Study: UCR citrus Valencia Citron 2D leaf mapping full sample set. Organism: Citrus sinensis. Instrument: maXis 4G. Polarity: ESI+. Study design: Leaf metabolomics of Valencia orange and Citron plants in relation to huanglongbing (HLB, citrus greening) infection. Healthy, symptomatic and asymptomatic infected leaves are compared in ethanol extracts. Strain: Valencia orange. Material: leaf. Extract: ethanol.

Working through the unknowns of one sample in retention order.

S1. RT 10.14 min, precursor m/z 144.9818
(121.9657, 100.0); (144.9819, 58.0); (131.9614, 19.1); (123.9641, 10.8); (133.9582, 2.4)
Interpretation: Likely inorganic or metal-containing ion.

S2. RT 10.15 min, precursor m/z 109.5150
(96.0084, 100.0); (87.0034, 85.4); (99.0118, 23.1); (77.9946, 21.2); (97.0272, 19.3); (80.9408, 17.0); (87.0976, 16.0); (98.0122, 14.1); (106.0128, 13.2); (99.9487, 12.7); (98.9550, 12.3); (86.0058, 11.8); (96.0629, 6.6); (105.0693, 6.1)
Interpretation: Formula: undetermined. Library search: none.

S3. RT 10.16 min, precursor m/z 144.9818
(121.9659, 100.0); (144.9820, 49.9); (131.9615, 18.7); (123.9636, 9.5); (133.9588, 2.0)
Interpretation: Likely inorganic or metal-containing ion.

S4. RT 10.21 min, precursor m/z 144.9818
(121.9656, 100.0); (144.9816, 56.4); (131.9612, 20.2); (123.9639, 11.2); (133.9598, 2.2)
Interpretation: Likely inorganic or metal-containing ion.

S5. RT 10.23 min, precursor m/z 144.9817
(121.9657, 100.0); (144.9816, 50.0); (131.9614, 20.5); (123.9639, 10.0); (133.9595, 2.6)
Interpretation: Likely inorganic or metal-containing ion.

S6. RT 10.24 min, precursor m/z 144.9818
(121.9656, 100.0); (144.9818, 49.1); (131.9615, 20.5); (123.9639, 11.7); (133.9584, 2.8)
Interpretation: Likely inorganic or metal-containing ion.

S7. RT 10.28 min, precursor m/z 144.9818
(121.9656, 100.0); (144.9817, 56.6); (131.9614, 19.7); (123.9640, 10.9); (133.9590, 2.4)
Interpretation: Likely inorganic or metal-containing ion.

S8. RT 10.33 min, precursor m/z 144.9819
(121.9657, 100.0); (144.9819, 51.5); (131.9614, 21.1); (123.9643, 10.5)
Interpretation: Likely inorganic or metal-containing ion.

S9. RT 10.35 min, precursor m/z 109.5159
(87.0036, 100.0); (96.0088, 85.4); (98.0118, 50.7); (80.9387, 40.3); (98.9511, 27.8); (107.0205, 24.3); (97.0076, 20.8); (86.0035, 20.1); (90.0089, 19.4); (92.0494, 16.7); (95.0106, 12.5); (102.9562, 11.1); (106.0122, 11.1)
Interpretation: Formula: undetermined. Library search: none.

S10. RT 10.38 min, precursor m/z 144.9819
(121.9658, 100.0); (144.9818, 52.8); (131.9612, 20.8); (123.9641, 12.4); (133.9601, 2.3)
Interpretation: Likely inorganic or metal-containing ion.

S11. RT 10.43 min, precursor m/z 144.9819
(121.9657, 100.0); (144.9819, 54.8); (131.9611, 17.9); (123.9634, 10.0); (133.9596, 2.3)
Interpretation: Likely inorganic or metal-containing ion.

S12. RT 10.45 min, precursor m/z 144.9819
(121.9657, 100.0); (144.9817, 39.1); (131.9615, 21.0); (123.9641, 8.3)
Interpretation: Likely inorganic or metal-containing ion.

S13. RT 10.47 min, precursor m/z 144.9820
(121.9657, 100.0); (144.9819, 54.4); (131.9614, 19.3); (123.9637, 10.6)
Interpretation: Likely inorganic or metal-containing ion.

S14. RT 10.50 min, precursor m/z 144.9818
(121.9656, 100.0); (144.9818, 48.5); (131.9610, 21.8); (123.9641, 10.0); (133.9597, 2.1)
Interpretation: Likely inorganic or metal-containing ion.

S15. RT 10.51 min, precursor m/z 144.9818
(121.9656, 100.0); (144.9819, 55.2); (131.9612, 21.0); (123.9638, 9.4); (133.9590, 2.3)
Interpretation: Likely inorganic or metal-containing ion.

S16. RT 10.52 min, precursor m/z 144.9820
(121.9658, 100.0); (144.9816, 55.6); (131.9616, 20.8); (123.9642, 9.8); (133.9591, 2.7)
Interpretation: Likely inorganic or metal-containing ion.

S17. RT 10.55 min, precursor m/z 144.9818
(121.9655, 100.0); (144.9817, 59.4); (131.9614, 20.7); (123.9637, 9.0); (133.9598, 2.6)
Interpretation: Likely inorganic or metal-containing ion.

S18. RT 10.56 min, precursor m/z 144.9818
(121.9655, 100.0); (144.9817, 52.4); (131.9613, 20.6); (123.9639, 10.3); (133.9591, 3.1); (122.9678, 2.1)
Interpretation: Likely inorganic or metal-containing ion.

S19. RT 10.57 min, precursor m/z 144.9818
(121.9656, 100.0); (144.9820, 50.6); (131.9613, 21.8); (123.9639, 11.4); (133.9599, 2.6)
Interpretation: Likely inorganic or metal-containing ion.

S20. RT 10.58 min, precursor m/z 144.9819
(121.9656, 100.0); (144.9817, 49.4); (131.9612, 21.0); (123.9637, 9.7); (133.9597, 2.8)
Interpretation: Likely inorganic or metal-containing ion.

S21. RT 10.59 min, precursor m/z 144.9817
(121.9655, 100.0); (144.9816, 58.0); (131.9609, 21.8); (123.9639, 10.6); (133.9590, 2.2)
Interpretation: Likely inorganic or metal-containing ion.

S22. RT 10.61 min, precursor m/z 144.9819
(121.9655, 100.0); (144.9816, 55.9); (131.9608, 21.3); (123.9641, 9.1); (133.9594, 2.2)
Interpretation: Likely inorganic or metal-containing ion.

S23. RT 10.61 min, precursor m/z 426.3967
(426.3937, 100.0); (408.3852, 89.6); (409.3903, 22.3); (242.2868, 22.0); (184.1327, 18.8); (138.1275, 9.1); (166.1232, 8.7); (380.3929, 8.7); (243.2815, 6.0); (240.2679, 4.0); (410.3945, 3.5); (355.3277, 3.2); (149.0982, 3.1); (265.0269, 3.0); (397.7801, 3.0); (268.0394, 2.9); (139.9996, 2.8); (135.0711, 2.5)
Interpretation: Ion formula probably C26H52NO3+. A better scan would help confirm this.
Peak formulas, by exact mass: m/z 426.3937 C26H52NO3+ precursor; m/z 408.3852 C26H50NO2+ loss of H2O; m/z 240.2679 C16H34N+ loss of C10H18O3; m/z 184.1327 C10H18NO2+; m/z 166.1232 C10H16NO+; m/z 138.1275 C9H16N+

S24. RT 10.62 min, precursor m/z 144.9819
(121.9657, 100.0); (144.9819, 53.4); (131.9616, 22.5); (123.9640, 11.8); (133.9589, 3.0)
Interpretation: Likely inorganic or metal-containing ion.

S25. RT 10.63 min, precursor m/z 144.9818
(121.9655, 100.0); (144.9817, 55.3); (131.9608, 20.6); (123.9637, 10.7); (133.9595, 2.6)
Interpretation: Likely inorganic or metal-containing ion.
